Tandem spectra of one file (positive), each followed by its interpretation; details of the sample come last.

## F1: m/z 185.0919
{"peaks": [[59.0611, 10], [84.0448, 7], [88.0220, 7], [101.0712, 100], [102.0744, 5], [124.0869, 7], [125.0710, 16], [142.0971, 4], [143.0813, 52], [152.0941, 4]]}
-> Small ions: 125.0710 C6H9N2O+, 124.0869 C6H10N3+, 101.0712 C4H9N2O+, 84.0448 C4H6NO+, 59.0611 C2H7N2+. Formula: undetermined. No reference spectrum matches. Retention 18.0 min.

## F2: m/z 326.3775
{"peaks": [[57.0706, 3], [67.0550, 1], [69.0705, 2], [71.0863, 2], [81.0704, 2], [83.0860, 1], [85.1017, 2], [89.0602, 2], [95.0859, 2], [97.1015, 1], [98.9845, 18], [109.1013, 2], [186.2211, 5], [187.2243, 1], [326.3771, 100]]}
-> Small ions: 109.1013 C8H13+, 97.1015 C7H13+, 95.0859 C7H11+, 89.0602 C4H9O2+, 85.1017 C6H13+, 83.0860 C6H11+, 81.0704 C6H9+, 71.0863 C5H11+, 69.0705 C5H9+. Formula: undetermined. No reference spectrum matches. Retention 18.0 min.

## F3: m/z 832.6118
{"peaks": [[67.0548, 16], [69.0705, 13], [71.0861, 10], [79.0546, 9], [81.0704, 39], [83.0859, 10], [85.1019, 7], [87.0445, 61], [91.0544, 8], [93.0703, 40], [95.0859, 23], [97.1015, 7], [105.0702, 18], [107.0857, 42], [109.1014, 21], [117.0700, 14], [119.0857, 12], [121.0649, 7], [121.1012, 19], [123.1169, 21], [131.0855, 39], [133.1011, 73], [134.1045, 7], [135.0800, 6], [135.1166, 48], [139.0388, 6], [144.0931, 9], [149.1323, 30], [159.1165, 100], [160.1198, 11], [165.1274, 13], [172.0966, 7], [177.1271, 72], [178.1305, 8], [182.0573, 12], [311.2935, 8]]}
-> Small ions: 133.1011 C10H13+, 131.0855 C10H11+, 123.1169 C9H15+, 121.1012 C9H13+, 121.0649 C8H9O+, 119.0857 C9H11+, 117.0700 C9H9+, 109.1014 C8H13+, 107.0857 C8H11+, 105.0702 C8H9+, 97.1015 C7H13+, 95.0859 C7H11+, 93.0703 C7H9+, 91.0544 C7H7+, 87.0445 C4H7O2+, 85.1019 C6H13+, 83.0859 C6H11+, 81.0704 C6H9+, 79.0546 C6H7+, 71.0861 C5H11+, 69.0705 C5H9+, 67.0548 C5H7+. Formula: undetermined. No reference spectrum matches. Retention 18.1 min.

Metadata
Organism: Nostoc punctiforme
Instrument: Q Exactive
Preparation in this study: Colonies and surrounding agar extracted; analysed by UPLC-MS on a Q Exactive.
Medium: BG11 agar (with nitrogen)
Extract: colony and surrounding agar
Genotype: pks2 knockout
Strain: ATCC 29133 (PCC 73102)
Data set: Nostoc punctiforme ATCC 29133
